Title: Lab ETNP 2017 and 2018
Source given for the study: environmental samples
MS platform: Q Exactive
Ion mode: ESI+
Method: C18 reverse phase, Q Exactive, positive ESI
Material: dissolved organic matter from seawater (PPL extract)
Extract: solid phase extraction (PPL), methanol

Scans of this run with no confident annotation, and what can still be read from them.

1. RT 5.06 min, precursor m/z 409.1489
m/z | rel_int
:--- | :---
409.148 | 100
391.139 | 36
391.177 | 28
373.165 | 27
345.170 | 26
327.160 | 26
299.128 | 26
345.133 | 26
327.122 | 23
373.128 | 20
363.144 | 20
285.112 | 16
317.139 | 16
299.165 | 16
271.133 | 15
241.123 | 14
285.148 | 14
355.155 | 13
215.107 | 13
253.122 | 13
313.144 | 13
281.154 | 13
[M+H]+ of C20H24O9; a weak lead is Eurycomanone, C=C1C(O)C2(O)OCC34C(CC5C(C)=CC(=O)C(O)C5(C)C23)OC(=O)C(O)C14O or something close to it.
Possible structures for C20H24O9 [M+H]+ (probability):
- Eurycomanone, C=C1C(O)C2(O)OCC34C(CC5C(C)=CC(=O)C(O)C5(C)C23)OC(=O)C(O)C14O (16%)
- CC1C(=O)OC2C(O)C34C5CC(C(C)(C)C)C36CC(=O)OC6OC4(C(=O)O5)C12O (7%)
- CC1=CC(=O)C(O)C2(C)C1CC1OC(=O)C(O)C3(O)C(C)C4(O)C(=O)OCC13C42 (4%)
- none of these (73%)
Annotated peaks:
- 215.107 C14H15O2+
- 241.123 C16H17O2+
- 253.122 C17H17O2+
- 271.133 C17H19O3+
- 285.112 C17H17O4+
- 285.148 C18H21O3+
- 299.128 C18H19O4+
- 313.144 C19H21O4+ loss of CH4O5
- 317.139 C18H21O5+ loss of C2H4O4
- 327.122 C19H19O5+ loss of CH6O4
- 345.133 C19H21O6+ loss of CH2O2 + H2O
- 363.144 C19H23O7+ loss of CH2O2
- 373.128 C20H21O7+ loss of 2 H2O
- 391.139 C20H23O8+ loss of H2O
- 409.148 precursor

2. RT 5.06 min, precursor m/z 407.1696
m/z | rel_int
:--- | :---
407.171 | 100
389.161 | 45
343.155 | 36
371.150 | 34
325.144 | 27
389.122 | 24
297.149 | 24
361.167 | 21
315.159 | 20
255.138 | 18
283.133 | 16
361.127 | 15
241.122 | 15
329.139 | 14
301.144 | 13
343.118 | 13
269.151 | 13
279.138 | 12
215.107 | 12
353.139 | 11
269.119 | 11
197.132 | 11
C21H27O8+; most likely C21H26O8 as [M+H]+. No structure assigned.
Annotated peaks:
- 197.132 C15H17+
- 215.107 C14H15O2+
- 241.122 C16H17O2+
- 255.138 C17H19O2+
- 279.138 C19H19O2+
- 283.133 C18H19O3+
- 297.149 C19H21O3+
- 301.144 C18H21O4+
- 315.159 C19H23O4+ loss of C2H4O4
- 325.144 C20H21O4+ loss of CH6O4
- 329.139 C19H21O5+ loss of C2H6O3
- 343.118 C19H19O6+ loss of C2H8O2
- 343.155 C20H23O5+ loss of CH2O2 + H2O
- 353.139 C21H21O5+ loss of 3 H2O
- 361.127 C19H21O7+ loss of C2H6O
- 371.150 C21H23O6+ loss of 2 H2O
- 407.171 precursor

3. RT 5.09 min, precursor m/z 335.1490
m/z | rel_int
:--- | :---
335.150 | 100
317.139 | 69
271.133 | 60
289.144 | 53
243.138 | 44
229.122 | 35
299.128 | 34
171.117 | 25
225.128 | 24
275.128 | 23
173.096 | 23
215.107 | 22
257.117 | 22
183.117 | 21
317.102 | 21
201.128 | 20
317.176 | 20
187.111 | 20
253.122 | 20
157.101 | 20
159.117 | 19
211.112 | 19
C18H23O6+; most likely C18H22O6 as [M+H]+. No structure assigned.
Annotated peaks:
- 157.101 C12H13+
- 159.117 C12H15+
- 171.117 C13H15+
- 173.096 C12H13O+
- 183.117 C14H15+
- 187.111 C13H15O+
- 201.128 C14H17O+
- 211.112 C15H15O+
- 215.107 C14H15O2+
- 225.128 C16H17O+
- 229.122 C15H17O2+
- 243.138 C16H19O2+ loss of C2H4O4
- 253.122 C17H17O2+ loss of CH6O4
- 257.117 C16H17O3+ loss of C2H6O3
- 271.133 C17H19O3+ loss of CH2O2 + H2O
- 275.128 C16H19O4+ loss of C2H4O2
- 289.144 C17H21O4+ loss of CH2O2
- 299.128 C18H19O4+ loss of 2 H2O
- 335.150 precursor

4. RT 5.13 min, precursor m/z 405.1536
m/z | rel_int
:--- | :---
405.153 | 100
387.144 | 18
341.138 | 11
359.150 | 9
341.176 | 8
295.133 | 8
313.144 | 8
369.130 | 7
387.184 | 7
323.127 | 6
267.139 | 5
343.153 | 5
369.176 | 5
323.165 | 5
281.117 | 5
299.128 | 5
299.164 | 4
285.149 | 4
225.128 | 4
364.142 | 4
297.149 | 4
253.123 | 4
Likely calcium adduct ion: CaC15H29N2O8+.

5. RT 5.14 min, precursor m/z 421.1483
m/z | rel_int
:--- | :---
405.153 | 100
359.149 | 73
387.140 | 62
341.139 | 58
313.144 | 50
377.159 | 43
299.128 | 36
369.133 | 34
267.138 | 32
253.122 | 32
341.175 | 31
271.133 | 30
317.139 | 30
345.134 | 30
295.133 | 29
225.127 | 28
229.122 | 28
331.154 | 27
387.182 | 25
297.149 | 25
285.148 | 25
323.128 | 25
Best ion formula, uncertain: C21H25O9+.
Annotated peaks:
- 225.127 C16H17O+
- 229.122 C15H17O2+
- 253.122 C17H17O2+
- 267.138 C18H19O2+
- 271.133 C17H19O3+
- 285.148 C18H21O3+
- 295.133 C19H19O3+
- 297.149 C19H21O3+
- 299.128 C18H19O4+
- 313.144 C19H21O4+
- 317.139 C18H21O5+
- 323.128 C20H19O4+ loss of CH6O5
- 331.154 C19H23O5+ loss of C2H2O4
- 341.139 C20H21O5+ loss of CH4O4
- 345.134 C19H21O6+ loss of C2H4O3
- 359.149 C20H23O6+ loss of CH2O3
- 377.159 C20H25O7+ loss of CO2

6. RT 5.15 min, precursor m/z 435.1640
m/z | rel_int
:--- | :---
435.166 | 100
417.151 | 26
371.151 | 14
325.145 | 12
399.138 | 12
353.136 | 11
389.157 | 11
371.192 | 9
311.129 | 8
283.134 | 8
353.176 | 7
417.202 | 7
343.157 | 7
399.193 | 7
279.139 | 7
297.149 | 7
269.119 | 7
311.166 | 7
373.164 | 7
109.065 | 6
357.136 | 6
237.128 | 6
Ion formula C22H27O9+; adduct and structure open. A better scan would help confirm this.

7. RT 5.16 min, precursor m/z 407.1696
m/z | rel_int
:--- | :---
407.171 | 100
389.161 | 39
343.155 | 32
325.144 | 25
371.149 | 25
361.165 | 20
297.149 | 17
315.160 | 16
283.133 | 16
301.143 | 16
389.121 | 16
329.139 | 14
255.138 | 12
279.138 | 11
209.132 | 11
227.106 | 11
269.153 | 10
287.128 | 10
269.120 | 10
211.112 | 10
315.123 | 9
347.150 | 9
C21H27O8+; most likely C21H26O8 as [M+H]+. No structure assigned.
Annotated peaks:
- 209.132 C16H17+
- 211.112 C15H15O+
- 227.106 C15H15O2+
- 255.138 C17H19O2+
- 269.153 C18H21O2+
- 279.138 C19H19O2+
- 283.133 C18H19O3+
- 287.128 C17H19O4+
- 297.149 C19H21O3+
- 301.143 C18H21O4+
- 315.123 C18H19O5+ loss of C3H8O3
- 315.160 C19H23O4+ loss of C2H4O4
- 325.144 C20H21O4+ loss of CH6O4
- 329.139 C19H21O5+ loss of C2H6O3
- 343.155 C20H23O5+ loss of CH2O2 + H2O
- 347.150 C19H23O6+ loss of C2H4O2
- 361.165 C20H25O6+ loss of CH2O2
- 371.149 C21H23O6+ loss of 2 H2O
- 407.171 precursor

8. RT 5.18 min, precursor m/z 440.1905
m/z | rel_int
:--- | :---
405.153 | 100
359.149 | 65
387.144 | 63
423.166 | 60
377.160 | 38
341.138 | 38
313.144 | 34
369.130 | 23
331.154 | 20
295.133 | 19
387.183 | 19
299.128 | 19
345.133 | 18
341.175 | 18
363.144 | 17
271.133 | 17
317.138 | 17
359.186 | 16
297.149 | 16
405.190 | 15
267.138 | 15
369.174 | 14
C21H30NO9+; most likely C21H26O9 as [M+NH4]+. No structure assigned.
Annotated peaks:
- 267.138 C18H19O2+
- 271.133 C17H19O3+
- 295.133 C19H19O3+
- 297.149 C19H21O3+
- 299.128 C18H19O4+
- 313.144 C19H21O4+
- 317.138 C18H21O5+
- 331.154 C19H23O5+
- 341.138 C20H21O5+ loss of CH9NO4
- 345.133 C19H21O6+ loss of C2H9NO3
- 359.149 C20H23O6+ loss of CH7NO3
- 363.144 C19H23O7+ loss of C2H7NO2
- 377.160 C20H25O7+ loss of CH5NO2
- 387.144 C21H23O7+ loss of 2 H2O + NH3
- 423.166 C21H27O9+ loss of NH3

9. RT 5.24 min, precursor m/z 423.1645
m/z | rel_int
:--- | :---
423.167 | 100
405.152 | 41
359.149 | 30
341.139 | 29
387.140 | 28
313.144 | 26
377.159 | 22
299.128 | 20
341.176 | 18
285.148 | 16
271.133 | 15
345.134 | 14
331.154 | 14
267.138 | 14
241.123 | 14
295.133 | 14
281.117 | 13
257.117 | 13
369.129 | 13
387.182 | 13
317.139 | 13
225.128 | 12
C21H27O9+; most likely C21H26O9 as [M+H]+. No structure assigned. Likely class: Prenol lipids.
Annotated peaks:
- 225.128 C16H17O+
- 241.123 C16H17O2+
- 257.117 C16H17O3+
- 267.138 C18H19O2+
- 271.133 C17H19O3+
- 281.117 C18H17O3+
- 285.148 C18H21O3+
- 295.133 C19H19O3+
- 299.128 C18H19O4+
- 313.144 C19H21O4+
- 317.139 C18H21O5+
- 331.154 C19H23O5+ loss of C2H4O4
- 341.139 C20H21O5+ loss of CH6O4
- 345.134 C19H21O6+ loss of C2H6O3
- 359.149 C20H23O6+ loss of CH2O2 + H2O
- 377.159 C20H25O7+ loss of CH2O2
- 423.167 precursor

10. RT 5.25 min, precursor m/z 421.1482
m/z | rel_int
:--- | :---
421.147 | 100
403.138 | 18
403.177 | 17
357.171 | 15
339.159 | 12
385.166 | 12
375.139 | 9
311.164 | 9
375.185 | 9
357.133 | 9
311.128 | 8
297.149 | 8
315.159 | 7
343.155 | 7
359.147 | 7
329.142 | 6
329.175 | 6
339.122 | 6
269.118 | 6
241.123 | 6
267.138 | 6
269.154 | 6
Best ion formula, uncertain: C21H25O9+. A better scan would help confirm this.
Annotated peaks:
- 267.138 C18H19O2+
- 269.118 C17H17O3+
- 269.154 C18H21O2+
- 297.149 C19H21O3+
- 311.128 C19H19O4+
- 315.159 C19H23O4+
- 339.122 C20H19O5+ loss of CH6O4
- 343.155 C20H23O5+ loss of CH2O4
- 357.133 C20H21O6+ loss of CH2O2 + H2O
- 403.138 C21H23O8+ loss of H2O
- 421.147 precursor

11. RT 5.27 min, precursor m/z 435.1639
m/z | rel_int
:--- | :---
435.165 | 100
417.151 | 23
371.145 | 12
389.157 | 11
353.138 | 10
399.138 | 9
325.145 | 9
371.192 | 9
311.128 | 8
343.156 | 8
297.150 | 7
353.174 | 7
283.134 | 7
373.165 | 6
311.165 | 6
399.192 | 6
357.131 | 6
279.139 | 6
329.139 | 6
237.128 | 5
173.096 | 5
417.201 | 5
C22H27O9+; most likely C22H26O9 as [M+H]+. No structure assigned.

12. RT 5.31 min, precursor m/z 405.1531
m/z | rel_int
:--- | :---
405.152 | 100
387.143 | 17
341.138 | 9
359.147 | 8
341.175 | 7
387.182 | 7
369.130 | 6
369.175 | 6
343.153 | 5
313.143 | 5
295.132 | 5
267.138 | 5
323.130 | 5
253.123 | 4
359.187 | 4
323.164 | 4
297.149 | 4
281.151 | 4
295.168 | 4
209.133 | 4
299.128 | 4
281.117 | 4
Likely calcium adduct ion: CaC15H29N2O8+.

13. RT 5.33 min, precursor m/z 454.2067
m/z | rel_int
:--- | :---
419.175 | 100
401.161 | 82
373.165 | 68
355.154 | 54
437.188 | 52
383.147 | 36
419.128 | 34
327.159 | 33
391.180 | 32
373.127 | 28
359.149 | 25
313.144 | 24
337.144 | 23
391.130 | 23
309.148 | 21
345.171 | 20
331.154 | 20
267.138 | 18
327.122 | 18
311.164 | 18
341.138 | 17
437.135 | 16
C22H32NO9+; most likely C22H28O9 as [M+NH4]+. No structure assigned. Likely class: Prenol lipids.
Annotated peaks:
- 309.148 C20H21O3+
- 311.164 C20H23O3+
- 313.144 C19H21O4+
- 327.122 C19H19O5+
- 327.159 C20H23O4+
- 331.154 C19H23O5+
- 337.144 C21H21O4+
- 341.138 C20H21O5+
- 345.171 C20H25O5+
- 355.154 C21H23O5+ loss of CH9NO4
- 359.149 C20H23O6+ loss of C2H9NO3
- 373.165 C21H25O6+ loss of CH7NO3
- 401.161 C22H25O7+ loss of 2 H2O + NH3

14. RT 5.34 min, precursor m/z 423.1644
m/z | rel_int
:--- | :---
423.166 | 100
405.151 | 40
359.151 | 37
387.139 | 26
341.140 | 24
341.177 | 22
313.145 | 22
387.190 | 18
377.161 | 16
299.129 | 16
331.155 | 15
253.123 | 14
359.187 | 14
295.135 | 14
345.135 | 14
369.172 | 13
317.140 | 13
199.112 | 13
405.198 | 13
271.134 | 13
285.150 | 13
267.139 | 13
Ion formula C21H27O9+; adduct and structure open. A better scan would help confirm this.

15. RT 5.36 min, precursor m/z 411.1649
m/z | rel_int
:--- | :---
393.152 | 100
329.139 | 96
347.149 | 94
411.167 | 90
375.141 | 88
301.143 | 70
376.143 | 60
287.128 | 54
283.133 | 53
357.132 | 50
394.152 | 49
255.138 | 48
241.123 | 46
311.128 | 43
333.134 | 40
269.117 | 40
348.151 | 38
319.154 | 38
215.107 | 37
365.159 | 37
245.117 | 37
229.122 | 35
Ion formula C20H27O9+; adduct and structure open.
Annotated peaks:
- 215.107 C14H15O2+
- 229.122 C15H17O2+
- 241.123 C16H17O2+
- 245.117 C15H17O3+
- 255.138 C17H19O2+
- 269.117 C17H17O3+
- 283.133 C18H19O3+
- 287.128 C17H19O4+
- 301.143 C18H21O4+
- 311.128 C19H19O4+
- 319.154 C18H23O5+ loss of C2H4O4
- 329.139 C19H21O5+ loss of CH6O4
- 333.134 C18H21O6+ loss of C2H6O3
- 347.149 C19H23O6+ loss of CH2O2 + H2O
- 357.132 C20H21O6+ loss of 3 H2O
- 365.159 C19H25O7+ loss of CH2O2
- 411.167 precursor
